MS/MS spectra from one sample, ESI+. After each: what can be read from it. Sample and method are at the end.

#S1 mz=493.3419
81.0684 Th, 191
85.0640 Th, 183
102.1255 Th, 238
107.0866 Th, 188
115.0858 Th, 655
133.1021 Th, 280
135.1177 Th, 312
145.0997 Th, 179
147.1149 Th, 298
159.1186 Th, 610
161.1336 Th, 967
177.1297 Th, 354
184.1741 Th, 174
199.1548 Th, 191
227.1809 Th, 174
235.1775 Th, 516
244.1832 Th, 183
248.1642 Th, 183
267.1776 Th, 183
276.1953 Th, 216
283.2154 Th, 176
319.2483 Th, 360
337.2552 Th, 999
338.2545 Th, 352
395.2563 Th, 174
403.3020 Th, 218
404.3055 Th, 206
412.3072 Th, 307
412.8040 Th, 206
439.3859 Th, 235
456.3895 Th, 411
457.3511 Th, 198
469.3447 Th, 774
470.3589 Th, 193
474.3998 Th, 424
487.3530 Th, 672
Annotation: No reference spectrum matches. No formula scored well. Low-mass fragments fit 161.1336 C12H17+, 159.1186 C12H15+, 135.1177 C10H15+, 133.1021 C10H13+, 107.0866 C8H11+. RT 6.2 min.

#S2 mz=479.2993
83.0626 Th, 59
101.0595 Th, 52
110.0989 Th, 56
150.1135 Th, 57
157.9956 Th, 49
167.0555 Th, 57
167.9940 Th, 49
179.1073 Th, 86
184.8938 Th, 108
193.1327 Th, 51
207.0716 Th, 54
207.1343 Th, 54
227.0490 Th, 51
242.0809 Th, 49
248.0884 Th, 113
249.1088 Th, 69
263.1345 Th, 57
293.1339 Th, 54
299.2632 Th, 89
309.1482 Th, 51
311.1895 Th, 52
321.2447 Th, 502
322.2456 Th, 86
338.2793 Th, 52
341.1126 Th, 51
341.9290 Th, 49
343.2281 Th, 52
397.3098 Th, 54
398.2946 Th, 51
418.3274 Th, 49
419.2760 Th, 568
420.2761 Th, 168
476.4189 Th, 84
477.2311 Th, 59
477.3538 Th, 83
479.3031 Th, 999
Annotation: Tentative composition C25H44NaO7+. This scan alone may not settle the call. RT 7.0 min.

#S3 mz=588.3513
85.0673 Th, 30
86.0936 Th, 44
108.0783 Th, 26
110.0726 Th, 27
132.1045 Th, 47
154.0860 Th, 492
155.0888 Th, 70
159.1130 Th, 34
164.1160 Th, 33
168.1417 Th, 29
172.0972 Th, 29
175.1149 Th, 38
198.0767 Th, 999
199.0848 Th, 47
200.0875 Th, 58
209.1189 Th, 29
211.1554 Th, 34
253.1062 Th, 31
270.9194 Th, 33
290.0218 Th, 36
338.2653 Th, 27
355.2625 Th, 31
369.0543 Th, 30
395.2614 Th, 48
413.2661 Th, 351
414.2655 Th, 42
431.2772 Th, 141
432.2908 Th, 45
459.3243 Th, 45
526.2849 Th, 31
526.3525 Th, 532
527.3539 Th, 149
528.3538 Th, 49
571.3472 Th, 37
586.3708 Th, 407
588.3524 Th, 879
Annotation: Likely formula C31H51NO8 ([M+Na]+, ion C31H51NNaO8+). Class: Steroids and steroid derivatives. Confidence 0.84. RT 6.1 min.
Peaks: 198.0767 = C9H12NO4+; 413.2661 = C24H38NaO4+; 431.2772 = C24H40NaO5+; 432.2908 = C29H38NO2+; 526.3525 = C30H49NNaO5+ loss of CH2O3; 588.3524 = C31H51NNaO8+ (precursor)

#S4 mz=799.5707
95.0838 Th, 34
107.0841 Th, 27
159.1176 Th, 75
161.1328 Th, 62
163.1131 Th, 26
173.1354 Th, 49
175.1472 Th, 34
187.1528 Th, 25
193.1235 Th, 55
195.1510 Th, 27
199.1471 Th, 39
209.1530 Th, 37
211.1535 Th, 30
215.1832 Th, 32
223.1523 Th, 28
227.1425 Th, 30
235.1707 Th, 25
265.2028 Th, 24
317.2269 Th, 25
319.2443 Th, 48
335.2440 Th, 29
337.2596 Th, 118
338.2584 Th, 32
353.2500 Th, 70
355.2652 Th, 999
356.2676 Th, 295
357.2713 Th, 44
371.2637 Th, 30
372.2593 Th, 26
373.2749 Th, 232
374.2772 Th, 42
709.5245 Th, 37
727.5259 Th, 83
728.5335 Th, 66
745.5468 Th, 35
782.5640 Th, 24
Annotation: [M+H]+ of C48H78O9; a weak lead is CC(CCC(=O)OC1CCC2(C)C(C1)CC(O)C1C2CC(O)C2(C)C(C(C)CCC(=O)O)CCC12)C1CCC2C3C(O)CC4CC(O)CCC4(C)C3CC(O)C12C or something close to it. Confidence 0.51. RT 6.6 min.
Peaks: 159.1176 = C12H15+; 161.1328 = C12H17+; 193.1235 = C12H17O2+; 319.2443 = C24H31+; 337.2596 = C17H37O6+; 353.2500 = C24H33O2+; 355.2652 = C24H35O2+; 373.2749 = C24H37O3+
Structure candidates for C48H78O9 [M+H]+, most likely first: CC(CCC(=O)OC1CCC2(C)C(C1)CC(O)C1C2CC(O)C2(C)C(C(C)CCC(=O)O)CCC12)C1CCC2C3C(O)CC4CC(O)CCC4(C)C3CC(O)C12C (0.38); CC(CCC(=O)OC(=O)CCC(C)C1CCC2C3C(O)CC4CC(O)CCC4(C)C3CC(O)C12C)C1CCC2C3C(O)CC4CC(O)CCC4(C)C3CC(O)C12C (0.32); other (0.30)

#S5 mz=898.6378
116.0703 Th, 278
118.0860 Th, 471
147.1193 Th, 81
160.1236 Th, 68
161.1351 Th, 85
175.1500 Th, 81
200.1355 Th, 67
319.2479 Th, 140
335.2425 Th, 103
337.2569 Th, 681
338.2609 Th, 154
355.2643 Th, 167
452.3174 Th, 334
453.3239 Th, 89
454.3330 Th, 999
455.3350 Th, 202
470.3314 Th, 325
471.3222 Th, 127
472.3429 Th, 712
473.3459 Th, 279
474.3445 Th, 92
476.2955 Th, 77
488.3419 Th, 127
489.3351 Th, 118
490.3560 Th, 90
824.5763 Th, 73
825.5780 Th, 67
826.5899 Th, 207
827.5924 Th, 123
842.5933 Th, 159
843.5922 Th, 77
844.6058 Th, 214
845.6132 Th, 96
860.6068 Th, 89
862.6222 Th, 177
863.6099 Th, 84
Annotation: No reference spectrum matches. No formula scored well. Losses from the precursor: 2 H2O to 862.6222, 3 H2O to 844.6058. Low-mass fragments fit 118.0860 C5H12NO2+, 116.0703 C5H10NO2+. RT 6.5 min.

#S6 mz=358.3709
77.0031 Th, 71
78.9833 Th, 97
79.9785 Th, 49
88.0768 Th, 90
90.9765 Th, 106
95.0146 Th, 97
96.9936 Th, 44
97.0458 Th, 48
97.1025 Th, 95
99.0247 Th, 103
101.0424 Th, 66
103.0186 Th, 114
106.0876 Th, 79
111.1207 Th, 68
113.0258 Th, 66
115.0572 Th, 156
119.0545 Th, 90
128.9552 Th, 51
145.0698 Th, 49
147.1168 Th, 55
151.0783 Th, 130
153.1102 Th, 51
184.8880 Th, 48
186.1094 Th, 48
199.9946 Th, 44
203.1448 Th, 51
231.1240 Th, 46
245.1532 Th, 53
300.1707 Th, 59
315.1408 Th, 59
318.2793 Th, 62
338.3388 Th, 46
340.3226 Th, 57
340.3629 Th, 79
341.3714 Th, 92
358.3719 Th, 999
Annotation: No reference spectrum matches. No formula scored well. Losses from the precursor: H2O to 340.3629. Low-mass fragments fit 106.0876 C4H12NO2+, 97.1025 C7H13+, 88.0768 C4H10NO+. RT 6.4 min.

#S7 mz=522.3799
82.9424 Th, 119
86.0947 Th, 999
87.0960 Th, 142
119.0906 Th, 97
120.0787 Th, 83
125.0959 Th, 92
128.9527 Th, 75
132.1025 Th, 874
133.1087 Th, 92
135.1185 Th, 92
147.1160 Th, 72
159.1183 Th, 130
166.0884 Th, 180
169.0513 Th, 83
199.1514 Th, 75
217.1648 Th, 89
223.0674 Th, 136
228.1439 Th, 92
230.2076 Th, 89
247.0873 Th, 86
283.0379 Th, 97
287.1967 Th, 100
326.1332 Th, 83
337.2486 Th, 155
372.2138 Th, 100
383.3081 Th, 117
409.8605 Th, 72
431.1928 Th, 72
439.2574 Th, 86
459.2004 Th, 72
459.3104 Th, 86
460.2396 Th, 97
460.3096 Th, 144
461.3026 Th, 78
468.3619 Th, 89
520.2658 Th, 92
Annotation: The ion is C30H52NO6+. Much of the strong signal is not assigned to this ion. RT 6.1 min.

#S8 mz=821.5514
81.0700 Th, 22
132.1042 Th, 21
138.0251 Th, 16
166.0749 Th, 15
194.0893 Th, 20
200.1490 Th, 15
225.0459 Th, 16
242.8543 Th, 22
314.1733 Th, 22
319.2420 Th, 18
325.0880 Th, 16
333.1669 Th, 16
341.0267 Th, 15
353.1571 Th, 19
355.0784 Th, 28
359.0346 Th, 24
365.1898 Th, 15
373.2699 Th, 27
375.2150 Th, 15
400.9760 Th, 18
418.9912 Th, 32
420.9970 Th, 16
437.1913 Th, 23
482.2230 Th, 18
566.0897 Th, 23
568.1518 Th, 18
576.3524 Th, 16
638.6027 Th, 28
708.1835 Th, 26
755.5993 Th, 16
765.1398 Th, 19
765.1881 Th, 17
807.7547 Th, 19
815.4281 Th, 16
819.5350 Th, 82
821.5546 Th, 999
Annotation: Tentative composition C48H78NaO9+. This scan alone may not settle the call. RT 6.6 min.

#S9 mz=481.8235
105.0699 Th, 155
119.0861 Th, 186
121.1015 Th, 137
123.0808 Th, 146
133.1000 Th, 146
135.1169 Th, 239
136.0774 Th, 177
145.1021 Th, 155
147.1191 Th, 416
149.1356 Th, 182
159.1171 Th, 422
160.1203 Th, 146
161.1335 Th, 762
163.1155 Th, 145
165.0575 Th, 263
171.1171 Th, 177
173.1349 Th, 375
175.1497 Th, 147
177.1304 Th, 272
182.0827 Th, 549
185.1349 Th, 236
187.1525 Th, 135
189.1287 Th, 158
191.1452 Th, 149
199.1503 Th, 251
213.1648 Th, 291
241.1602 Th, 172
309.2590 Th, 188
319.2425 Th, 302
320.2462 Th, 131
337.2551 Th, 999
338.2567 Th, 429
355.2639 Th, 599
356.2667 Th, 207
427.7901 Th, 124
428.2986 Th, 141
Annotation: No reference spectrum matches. No formula scored well. Low-mass fragments fit 171.1171 C13H15+, 161.1335 C12H17+, 159.1171 C12H15+, 145.1021 C11H13+, 136.0774 C8H10NO+, 135.1169 C10H15+, 121.1015 C9H13+, 119.0861 C9H11+, 105.0699 C8H9+. Often a marker: 136.0774 (tyrosine immonium); isomers are possible. RT 6.3 min.

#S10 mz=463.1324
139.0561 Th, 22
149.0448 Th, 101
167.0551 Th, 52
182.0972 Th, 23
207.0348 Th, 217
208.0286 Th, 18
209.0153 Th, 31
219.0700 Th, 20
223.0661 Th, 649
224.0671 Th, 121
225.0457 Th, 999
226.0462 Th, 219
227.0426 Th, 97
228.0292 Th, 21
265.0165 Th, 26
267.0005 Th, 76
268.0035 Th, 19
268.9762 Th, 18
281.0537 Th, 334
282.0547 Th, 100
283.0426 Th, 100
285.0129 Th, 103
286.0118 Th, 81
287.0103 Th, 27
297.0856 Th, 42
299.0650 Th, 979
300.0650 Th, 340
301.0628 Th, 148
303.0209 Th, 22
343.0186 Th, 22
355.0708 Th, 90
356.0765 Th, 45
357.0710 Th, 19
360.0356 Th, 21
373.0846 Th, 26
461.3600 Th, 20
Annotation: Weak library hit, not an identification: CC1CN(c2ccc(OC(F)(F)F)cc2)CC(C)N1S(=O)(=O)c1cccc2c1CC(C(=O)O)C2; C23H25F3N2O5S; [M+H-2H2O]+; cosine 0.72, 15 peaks. No formula scored well. RT 6.9 min.

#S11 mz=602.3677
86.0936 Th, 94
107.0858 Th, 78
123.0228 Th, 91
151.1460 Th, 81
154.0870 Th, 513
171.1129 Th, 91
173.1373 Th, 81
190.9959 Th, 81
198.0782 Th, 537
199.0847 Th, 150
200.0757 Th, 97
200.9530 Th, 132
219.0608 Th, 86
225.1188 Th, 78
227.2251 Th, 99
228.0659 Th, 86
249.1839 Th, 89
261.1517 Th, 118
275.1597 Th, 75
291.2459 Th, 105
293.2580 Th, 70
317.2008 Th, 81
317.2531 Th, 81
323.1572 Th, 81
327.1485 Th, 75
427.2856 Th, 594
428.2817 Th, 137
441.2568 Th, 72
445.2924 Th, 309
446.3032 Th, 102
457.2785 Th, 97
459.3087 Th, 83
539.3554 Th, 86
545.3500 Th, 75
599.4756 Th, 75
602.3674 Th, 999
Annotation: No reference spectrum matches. No formula scored well. Low-mass fragments fit 107.0858 C8H11+. RT 6.6 min.

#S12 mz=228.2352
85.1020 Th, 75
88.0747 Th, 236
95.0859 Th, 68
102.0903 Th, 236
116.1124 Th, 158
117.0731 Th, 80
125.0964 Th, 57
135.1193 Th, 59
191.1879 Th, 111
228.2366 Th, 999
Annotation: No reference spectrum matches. No formula scored well. RT 6.7 min.

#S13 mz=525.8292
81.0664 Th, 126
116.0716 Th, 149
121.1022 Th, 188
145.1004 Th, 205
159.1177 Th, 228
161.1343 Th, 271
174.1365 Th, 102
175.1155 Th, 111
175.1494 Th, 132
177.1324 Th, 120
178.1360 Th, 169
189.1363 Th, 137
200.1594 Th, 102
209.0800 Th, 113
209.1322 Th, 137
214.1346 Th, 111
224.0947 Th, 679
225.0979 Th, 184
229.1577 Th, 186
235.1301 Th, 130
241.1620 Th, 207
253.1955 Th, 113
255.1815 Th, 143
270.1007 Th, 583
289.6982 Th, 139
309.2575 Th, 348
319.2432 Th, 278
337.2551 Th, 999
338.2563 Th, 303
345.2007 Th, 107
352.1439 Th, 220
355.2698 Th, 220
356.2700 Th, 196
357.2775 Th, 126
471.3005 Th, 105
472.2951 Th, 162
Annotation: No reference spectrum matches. No formula scored well. Low-mass fragments fit 161.1343 C12H17+, 159.1177 C12H15+, 121.1022 C9H13+, 116.0716 C5H10NO2+. RT 6.3 min.

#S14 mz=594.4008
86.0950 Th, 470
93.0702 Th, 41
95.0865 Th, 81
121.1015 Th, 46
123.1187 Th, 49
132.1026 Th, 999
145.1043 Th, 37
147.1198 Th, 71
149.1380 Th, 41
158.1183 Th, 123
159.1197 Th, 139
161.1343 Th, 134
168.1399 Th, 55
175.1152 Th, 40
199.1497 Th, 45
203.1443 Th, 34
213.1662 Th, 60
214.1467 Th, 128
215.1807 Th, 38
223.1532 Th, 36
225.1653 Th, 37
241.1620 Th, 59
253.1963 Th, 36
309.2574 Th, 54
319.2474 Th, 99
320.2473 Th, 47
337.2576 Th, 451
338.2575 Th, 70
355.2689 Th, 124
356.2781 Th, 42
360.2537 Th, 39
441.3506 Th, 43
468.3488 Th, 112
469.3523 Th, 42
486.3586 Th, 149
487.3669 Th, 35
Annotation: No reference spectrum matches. No formula scored well. Low-mass fragments fit 168.1399 C10H18NO+, 161.1343 C12H17+, 95.0865 C7H11+. RT 6.3 min.

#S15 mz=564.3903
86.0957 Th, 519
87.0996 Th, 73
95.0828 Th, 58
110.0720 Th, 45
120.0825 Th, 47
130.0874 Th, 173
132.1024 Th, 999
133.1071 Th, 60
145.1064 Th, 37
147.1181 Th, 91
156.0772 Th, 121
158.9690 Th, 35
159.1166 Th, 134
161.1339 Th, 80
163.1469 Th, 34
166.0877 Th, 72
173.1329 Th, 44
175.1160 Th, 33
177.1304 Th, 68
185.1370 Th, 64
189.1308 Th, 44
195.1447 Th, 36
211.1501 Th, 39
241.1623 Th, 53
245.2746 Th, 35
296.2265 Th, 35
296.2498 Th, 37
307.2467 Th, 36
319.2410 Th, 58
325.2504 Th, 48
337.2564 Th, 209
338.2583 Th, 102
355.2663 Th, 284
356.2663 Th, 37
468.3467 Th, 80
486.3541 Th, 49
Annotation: Tentative composition C32H54NO7+. Confidence 0.82. RT 6.1 min.
Peaks: 120.0825 = C8H10N+; 130.0874 = C6H12NO2+; 132.1024 = C6H14NO2+; 147.1181 = C11H15+; 161.1339 = C12H17+; 166.0877 = C9H12NO2+; 173.1329 = C13H17+; 355.2663 = C24H35O2+

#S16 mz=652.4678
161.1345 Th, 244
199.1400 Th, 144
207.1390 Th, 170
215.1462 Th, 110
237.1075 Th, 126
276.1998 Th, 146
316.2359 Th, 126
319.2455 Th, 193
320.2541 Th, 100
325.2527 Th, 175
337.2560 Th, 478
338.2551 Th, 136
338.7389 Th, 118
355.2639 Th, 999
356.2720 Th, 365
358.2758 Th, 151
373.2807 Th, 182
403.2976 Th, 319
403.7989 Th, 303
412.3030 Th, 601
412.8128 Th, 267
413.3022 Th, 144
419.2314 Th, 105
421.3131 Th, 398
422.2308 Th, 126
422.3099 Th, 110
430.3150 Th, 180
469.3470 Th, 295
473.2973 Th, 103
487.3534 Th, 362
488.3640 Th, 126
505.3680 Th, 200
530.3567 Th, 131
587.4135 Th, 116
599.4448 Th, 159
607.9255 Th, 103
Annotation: Tentative composition C39H62N3O5+. Confidence 0.60. RT 6.5 min.
Peaks: 207.1390 = C13H19O2+; 319.2455 = C24H31+; 337.2560 = C24H33O+; 356.2720 = C22H34N3O+; 358.2758 = C23H36NO2+; 373.2807 = C27H35N+•; 403.2976 = C24H39N2O3+; 413.3022 = C22H41N2O5+; 421.3131 = C29H41O2+; 422.3099 = C28H40NO2+; 430.3150 = C30H40NO+; 469.3470 = C29H45N2O3+; 487.3534 = C29H47N2O4+; 599.4448 = C36H59N2O5+ loss of C3H3N
Structure candidates for C39H58N2O5 [M+NH4]+, most likely first: eldacimibe, CCCCCCN(Cc1ccc(CC(C)(C)C)cc1)C(Nc1cc(C(C)(C)C)c(O)c(C(C)(C)C)c1)=C1C(=O)OC(C)(C)OC1=O (0.47); other (0.53)

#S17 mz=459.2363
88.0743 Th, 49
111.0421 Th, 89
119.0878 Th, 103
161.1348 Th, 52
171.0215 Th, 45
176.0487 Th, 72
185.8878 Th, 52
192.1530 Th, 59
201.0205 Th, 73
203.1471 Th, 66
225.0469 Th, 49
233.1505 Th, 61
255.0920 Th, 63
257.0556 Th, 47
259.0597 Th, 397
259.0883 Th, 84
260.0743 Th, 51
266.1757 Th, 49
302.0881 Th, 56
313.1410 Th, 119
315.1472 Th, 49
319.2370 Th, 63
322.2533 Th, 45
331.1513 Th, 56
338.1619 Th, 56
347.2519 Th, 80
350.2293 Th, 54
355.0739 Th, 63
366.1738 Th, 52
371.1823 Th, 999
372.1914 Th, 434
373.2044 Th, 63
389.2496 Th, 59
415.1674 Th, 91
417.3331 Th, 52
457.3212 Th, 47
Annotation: Tentative composition C24H36NaO7+. RT 6.7 min.

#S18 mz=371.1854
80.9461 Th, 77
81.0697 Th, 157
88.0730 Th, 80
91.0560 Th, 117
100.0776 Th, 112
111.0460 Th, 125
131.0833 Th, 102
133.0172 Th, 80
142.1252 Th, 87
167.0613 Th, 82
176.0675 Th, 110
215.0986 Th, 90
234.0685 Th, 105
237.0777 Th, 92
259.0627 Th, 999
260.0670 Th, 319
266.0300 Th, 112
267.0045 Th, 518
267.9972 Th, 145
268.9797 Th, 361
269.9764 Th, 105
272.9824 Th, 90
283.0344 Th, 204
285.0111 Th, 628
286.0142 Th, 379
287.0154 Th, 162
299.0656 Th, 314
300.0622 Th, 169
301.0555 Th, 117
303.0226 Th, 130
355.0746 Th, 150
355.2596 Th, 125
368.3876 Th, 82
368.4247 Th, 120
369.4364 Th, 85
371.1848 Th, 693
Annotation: Tentative composition C22H27O5+. Much of the strong signal is not assigned to this ion. RT 6.7 min.

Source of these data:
Mass spectrometer: maXis
Method: maXis Q-ToF LC-MS/MS
Run type: standard
Material: synthetic conjugated bile acid mixture (bile acids CA, CDCA, DCA, HDCA, UDCA, muricholic acids with amino acids)
Dataset: Synthetic Conjugated Bile Acid Mixtures qtof
Repository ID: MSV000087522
